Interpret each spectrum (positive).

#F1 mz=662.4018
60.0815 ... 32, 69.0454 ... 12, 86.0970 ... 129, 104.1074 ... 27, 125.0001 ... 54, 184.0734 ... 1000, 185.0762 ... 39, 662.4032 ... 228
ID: Best ion formula, uncertain: C33H61NO10P+. Retention time: 549 s.
Annotated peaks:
- 662.4032: C33H61NO10P+ precursor
- 86.0970: C5H12N+

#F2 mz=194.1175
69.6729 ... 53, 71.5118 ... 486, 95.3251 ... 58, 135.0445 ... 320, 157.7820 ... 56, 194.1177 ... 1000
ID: The ion is C11H16NO2+. A better scan would help confirm this. Retention time: 527 s.

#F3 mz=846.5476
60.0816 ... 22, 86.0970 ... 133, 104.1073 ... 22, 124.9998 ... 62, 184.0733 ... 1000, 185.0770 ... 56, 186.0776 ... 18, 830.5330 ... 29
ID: Tentatively the lipid PC 36:4;O4 (C44H80NO12P, [M+H]+). Confidence 0.51. Retention time: 524 s.
Annotated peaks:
- 86.0970: C5H12N+

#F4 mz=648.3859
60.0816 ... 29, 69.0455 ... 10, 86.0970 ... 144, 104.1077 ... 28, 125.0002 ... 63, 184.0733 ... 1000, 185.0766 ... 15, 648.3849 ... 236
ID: Likely formula C32H58NO10P ([M+H]+, ion C32H59NO10P+). Likely class: Glycerophospholipids. Confidence 0.72. Retention time: 522 s.
Annotated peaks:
- 648.3849: C32H59NO10P+ precursor
- 86.0970: C5H12N+

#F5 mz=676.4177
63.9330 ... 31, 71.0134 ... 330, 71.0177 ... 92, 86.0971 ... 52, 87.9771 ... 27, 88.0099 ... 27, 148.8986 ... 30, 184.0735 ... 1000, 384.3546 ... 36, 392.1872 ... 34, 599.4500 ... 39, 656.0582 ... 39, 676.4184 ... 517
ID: Best ion formula, uncertain: C34H63NO10P+. Likely class: Glycerophospholipids. Confidence 0.67. Retention time: 532 s.
Annotated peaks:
- 676.4184: C34H63NO10P+ precursor
- 86.0971: C5H12N+
- 71.0134: C3H3O2+

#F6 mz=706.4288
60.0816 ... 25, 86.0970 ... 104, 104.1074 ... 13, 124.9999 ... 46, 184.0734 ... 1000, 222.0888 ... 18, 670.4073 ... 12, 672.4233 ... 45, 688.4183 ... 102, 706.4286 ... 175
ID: Best ion formula, uncertain: C35H65NO11P+. Retention time: 535 s.
Annotated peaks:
- 706.4286: C35H65NO11P+ precursor
- 86.0970: C5H12N+

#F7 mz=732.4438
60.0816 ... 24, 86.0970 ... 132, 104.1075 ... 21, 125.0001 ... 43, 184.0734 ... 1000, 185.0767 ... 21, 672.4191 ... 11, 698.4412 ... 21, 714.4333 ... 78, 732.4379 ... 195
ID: Best ion formula, uncertain: C37H67NO11P+. Confidence 0.65. Retention time: 528 s.
Annotated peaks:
- 86.0970: C5H12N+

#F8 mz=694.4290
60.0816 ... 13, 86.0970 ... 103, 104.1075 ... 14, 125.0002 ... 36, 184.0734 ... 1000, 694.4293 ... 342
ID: By mass alone: 86.0970 C5H12N+. Candidate ion formulas, none certain: C34H65NO11P+, score 0.67; C39H61NNaO8+, score 0.19. The first would be C34H64NO11P as [M+H]+. Retention time: 569 s.

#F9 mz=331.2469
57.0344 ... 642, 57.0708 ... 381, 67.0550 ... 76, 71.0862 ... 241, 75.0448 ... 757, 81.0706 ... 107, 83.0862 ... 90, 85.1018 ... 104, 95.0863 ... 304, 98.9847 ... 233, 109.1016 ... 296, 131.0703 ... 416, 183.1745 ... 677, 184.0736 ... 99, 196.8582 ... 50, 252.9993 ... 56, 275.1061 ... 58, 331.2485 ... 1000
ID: Best ion formula, uncertain: C18H35O5+. Confidence 0.66. Retention time: 555 s.
Annotated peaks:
- 331.2485: C18H35O5+ precursor
- 183.1745: C12H23O+
- 131.0703: C6H11O3+
- 109.1016: C8H13+
- 95.0863: C7H11+
- 85.1018: C6H13+
- 83.0862: C6H11+
- 81.0706: C6H9+
- 75.0448: C3H7O2+
- 71.0862: C5H11+
- 67.0550: C5H7+
- 57.0708: C4H9+
- 57.0344: C3H5O+

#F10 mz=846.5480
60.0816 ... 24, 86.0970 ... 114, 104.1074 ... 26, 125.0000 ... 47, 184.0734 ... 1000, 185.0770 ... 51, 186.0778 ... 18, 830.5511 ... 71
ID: Tentatively the lipid PC 36:4;O4 (C44H80NO12P, [M+H]+). Confidence 0.51. Retention time: 563 s.
Annotated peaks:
- 86.0970: C5H12N+

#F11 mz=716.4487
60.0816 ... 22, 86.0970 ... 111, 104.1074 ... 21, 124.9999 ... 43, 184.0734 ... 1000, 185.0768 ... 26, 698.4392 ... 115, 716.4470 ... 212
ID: Candidate ion formulas, none certain: C42H63NNaO7+, score 0.59. The first would be C42H63NO7 as [M+Na]+. Under C42H63NNaO7+: peaks explained: 698.4392 C42H61NNaO6+, 86.0970 C5H12N+. Retention time: 555 s.

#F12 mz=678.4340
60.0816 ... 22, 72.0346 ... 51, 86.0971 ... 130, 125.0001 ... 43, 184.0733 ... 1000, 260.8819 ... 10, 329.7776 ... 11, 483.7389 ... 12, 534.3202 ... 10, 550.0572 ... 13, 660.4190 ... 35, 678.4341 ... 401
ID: By mass alone: 86.0971 C5H12N+. Candidate ion formulas, none certain: C34H65NO10P+, score 0.67; C39H61NNaO7+, score 0.19. The first would be C34H64NO10P as [M+H]+. Retention time: 566 s.

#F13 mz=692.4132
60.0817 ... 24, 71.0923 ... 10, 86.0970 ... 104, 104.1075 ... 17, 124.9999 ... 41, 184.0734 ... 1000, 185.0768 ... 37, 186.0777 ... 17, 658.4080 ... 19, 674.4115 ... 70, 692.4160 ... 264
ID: Likely formula C34H62NO11P ([M+H]+, ion C34H63NO11P+). Confidence 0.88. Retention time: 547 s.
Annotated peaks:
- 692.4160: C34H63NO11P+ precursor
- 86.0970: C5H12N+

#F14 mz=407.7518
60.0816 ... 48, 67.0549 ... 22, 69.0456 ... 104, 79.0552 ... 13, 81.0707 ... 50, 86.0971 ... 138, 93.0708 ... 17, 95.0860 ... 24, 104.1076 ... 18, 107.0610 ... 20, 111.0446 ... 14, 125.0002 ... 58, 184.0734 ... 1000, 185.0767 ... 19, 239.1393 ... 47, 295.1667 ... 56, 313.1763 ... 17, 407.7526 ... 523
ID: By mass alone: 86.0971 C5H12N+, 69.0456 C3H5N2+. Retention time: 543 s.

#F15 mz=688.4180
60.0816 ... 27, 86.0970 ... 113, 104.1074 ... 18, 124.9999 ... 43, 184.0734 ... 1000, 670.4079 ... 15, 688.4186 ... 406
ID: Likely formula C35H62NO10P ([M+H]+, ion C35H63NO10P+). Confidence 0.86. Retention time: 550 s.
Annotated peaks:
- 688.4186: C35H63NO10P+ precursor
- 86.0970: C5H12N+

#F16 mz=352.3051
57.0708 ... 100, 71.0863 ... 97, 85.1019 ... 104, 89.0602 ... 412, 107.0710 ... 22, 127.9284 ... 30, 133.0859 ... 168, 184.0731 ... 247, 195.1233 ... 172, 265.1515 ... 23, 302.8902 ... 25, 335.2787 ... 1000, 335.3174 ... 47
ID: Likely formula C18H38O5 ([M+NH4]+, ion C18H42NO5+). Retention time: 561 s.

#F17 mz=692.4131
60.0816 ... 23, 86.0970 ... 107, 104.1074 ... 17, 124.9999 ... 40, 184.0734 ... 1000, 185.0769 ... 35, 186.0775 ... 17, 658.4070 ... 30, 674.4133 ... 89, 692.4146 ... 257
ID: Likely formula C34H62NO11P ([M+H]+, ion C34H63NO11P+). Likely class: Glycerophospholipids. Confidence 0.88. Retention time: 524 s.
Annotated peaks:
- 692.4146: C34H63NO11P+ precursor
- 86.0970: C5H12N+

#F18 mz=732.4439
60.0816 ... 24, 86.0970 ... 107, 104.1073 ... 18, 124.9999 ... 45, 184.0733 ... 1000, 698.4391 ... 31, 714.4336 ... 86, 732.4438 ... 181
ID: Best ion formula, uncertain: C37H67NO11P+. Confidence 0.65. Retention time: 561 s.
Annotated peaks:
- 732.4438: C37H67NO11P+ precursor
- 86.0970: C5H12N+

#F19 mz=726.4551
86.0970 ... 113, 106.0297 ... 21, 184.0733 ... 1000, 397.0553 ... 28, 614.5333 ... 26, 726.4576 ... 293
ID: By mass alone: 86.0970 C5H12N+. Candidate ion formulas, none certain: C40H65NNaO9+, score 0.28. Retention time: 530 s.

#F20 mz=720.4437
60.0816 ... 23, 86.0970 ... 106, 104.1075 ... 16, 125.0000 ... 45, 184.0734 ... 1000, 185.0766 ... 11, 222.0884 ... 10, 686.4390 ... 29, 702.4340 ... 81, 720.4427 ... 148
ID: Probably PC 28:3;O3, C36H66NO11P, as [M+H]+. Confidence 0.74. Retention time: 552 s.
Annotated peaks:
- 720.4427: C36H67NO11P+ precursor
- 86.0970: C5H12N+

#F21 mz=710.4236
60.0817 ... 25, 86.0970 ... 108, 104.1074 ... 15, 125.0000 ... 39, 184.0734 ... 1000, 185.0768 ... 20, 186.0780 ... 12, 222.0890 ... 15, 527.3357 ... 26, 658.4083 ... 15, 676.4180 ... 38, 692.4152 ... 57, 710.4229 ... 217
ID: Tentatively CCCCCOC(=O)CCCCCCC(=O)OCC(COP(=O)([O-])OCC[N+](C)(C)C)OC(=O)CCCCCCC(=O)OCCCCC or a related isomer (C34H64NO12P, [M+H]+). Likely class: Glycerophospholipids. Confidence 0.53. Retention time: 543 s.
Annotated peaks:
- 710.4229: C34H65NO12P+ precursor
- 692.4152: C34H63NO11P+ (loss of H2O)
- 86.0970: C5H12N+
Candidates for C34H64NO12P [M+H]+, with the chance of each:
- CCCCCOC(=O)CCCCCCC(=O)OCC(COP(=O)([O-])OCC[N+](C)(C)C)OC(=O)CCCCCCC(=O)OCCCCC (0.13)
- CCCCCCCCOC(=O)CCCCCCCC(=O)OCC(COP(=O)([O-])OCC[N+](C)(C)C)OC(=O)CCCCCCCC(=O)O (in silico) (0.03)
- other (0.84)

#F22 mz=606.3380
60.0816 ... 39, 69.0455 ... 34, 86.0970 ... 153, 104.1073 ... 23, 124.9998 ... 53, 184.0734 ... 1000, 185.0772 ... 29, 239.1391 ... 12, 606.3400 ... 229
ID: Best ion formula, uncertain: C29H53NO10P+. Confidence 0.67. Retention time: 546 s.
Annotated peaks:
- 606.3400: C29H53NO10P+ precursor
- 86.0970: C5H12N+

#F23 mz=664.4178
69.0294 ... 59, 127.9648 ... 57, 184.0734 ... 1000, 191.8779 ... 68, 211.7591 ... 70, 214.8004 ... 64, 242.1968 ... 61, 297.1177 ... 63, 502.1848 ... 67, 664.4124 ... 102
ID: Best ion formula, uncertain: C33H63NO10P+. Confidence 0.63. Retention time: 538 s.

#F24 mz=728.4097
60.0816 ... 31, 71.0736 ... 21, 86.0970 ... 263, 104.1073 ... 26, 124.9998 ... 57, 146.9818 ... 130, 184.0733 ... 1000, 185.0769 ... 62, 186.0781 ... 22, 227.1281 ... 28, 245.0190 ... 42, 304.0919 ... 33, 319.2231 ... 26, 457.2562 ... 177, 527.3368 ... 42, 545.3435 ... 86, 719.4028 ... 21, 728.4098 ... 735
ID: Best ion formula, uncertain: C35H64NNaO11P+. Another ion of the same compound would help confirm this. Confidence 0.73. Retention time: 528 s.
Annotated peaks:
- 728.4098: C35H64NNaO11P+ precursor
- 545.3435: C32H50O5P+
- 245.0190: C7H11NaO6P+
- 146.9818: C2H5NaO4P+
- 86.0970: C5H12N+

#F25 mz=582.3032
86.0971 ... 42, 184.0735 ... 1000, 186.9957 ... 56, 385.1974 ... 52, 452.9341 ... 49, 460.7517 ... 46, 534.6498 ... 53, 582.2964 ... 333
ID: Candidate ion formulas, none certain: C26H49NO11P+, score 0.22. Retention time: 545 s.

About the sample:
Acquired on: Q Exactive
Sample metadata: method: reverse phase LC, Q Exactive, positive mode; run type: standard; material: lipid standard mix
Data set: MetaboLights MTBLS378 - GNPS FDR-controlled metabolite annotation for high-resolution imaging mass spectrometry imaging MS (LC-MS assay)
